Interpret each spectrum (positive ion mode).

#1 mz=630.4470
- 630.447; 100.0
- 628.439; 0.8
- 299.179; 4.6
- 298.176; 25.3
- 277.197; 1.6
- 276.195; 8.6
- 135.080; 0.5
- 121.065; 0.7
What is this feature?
Ranked ion formulas (unconfirmed): C36H60N3O6+ (94% of fragment height). Elutes at 516 s.

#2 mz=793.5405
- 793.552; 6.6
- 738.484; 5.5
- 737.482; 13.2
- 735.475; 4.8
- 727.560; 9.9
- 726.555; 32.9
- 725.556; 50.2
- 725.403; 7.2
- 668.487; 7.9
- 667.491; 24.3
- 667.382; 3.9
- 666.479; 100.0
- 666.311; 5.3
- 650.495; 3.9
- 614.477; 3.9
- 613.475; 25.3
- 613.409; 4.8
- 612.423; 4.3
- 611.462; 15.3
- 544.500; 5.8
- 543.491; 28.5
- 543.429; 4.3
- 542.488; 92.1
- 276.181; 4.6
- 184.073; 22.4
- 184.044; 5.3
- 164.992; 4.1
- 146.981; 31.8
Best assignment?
Precursor loses C4H8 to 737.482, C6H12O6 to 613.475. Elutes at 533 s.

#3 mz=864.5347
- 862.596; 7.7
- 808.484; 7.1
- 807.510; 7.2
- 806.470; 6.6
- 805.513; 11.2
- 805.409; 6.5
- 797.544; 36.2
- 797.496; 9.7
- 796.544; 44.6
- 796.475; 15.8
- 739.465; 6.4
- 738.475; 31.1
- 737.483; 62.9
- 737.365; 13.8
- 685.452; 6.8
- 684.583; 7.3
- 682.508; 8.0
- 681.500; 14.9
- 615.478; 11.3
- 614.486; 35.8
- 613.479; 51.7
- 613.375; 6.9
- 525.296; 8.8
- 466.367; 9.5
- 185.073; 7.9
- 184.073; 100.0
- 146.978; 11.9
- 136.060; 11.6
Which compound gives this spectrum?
Best ion formula, uncertain: C45H80NNaO11P+. This ion alone may not settle the call. Confidence 0.55. Elutes at 489 s.
Peaks:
  136.060 C4H10NO4+

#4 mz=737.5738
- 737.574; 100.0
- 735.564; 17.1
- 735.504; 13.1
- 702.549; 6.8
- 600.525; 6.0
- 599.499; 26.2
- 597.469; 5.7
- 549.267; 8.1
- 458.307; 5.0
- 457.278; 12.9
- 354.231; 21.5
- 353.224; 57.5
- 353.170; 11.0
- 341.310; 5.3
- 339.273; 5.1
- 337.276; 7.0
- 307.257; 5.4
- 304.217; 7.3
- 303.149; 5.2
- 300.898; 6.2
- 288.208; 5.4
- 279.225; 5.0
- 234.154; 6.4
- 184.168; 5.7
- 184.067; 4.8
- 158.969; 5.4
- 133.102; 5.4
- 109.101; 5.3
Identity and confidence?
By mass alone: 133.102 C10H13+, 109.101 C8H13+. Elutes at 554 s.

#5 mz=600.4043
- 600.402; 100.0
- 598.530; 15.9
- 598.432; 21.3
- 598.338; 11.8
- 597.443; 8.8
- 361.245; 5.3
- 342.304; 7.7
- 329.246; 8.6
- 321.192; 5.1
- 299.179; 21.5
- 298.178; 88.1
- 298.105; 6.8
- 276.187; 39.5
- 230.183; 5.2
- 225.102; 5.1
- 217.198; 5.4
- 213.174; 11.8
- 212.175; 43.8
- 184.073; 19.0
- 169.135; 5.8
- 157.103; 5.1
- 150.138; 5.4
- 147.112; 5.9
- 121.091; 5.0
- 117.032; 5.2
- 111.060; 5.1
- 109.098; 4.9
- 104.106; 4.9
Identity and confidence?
By mass alone: 147.112 C6H15N2O2+, 104.106 C5H14NO+. Elutes at 487 s.

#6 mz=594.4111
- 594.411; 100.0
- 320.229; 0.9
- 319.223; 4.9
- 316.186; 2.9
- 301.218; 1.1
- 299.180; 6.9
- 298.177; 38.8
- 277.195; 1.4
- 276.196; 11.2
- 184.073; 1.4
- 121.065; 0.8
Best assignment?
Ranked ion formulas (unconfirmed): C32H56N3O7+ (94% of fragment height). Elutes at 447 s.

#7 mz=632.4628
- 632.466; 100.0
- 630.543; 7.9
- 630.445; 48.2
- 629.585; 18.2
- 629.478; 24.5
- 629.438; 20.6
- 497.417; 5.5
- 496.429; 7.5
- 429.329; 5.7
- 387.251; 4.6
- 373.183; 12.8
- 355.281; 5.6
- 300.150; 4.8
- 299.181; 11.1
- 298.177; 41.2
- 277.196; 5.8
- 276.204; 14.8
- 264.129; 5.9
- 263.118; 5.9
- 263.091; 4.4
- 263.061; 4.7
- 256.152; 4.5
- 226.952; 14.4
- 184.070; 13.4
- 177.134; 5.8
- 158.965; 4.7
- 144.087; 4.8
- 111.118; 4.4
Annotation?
Best ion formula, uncertain: C34H67NO7P+. Elutes at 533 s.

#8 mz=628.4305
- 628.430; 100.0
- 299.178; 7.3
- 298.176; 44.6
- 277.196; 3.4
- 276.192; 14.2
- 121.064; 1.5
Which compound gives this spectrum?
Ranked ion formulas (unconfirmed): C32H64NNaO7P+ (100% of fragment height). Elutes at 508 s.

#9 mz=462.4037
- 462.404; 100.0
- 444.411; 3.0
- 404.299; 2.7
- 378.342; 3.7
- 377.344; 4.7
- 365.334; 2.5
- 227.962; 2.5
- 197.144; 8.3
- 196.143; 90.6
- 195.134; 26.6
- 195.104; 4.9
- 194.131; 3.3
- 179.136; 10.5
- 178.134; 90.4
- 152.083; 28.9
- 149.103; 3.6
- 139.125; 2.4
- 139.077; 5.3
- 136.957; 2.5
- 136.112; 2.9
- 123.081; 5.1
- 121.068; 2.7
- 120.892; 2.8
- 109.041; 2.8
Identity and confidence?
Ranked ion formulas (unconfirmed): C28H52N3O2+ (56% of fragment height). Elutes at 559 s.

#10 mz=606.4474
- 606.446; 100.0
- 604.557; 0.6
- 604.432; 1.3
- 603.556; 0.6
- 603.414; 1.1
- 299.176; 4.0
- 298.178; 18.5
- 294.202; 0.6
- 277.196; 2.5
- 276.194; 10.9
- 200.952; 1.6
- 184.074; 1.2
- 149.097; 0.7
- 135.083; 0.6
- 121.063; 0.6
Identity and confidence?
Ranked ion formulas (unconfirmed): C34H60N3O6+ (77% of fragment height). Elutes at 525 s.

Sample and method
Source given for the study: animalia
MS platform: maXis
Preparation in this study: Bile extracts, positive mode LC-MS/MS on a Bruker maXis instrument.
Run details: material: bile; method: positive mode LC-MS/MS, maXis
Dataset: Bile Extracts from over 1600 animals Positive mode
